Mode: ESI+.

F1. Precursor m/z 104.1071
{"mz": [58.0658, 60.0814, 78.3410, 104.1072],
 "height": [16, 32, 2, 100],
 "assignment": ["C3H8N+ (loss of C2H6O)", "C3H10N+ (loss of C2H4O)", "", "C5H14NO+ (precursor)"]}
-> Ion formula probably C5H14NO+. A better scan would help confirm this. Confidence 0.75. tR 266 s.

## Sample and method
Sample origin: Homo sapiens
MS platform: Q-Exactive HF
Study design: Metabolomic and lipidomic profiling of samples from people taking part in intensive mindfulness training retreats. Samples were collected before and after the training to look for molecular changes linked to mindfulness.
Time: after training
Treatment: after mindfulness training
Dataset: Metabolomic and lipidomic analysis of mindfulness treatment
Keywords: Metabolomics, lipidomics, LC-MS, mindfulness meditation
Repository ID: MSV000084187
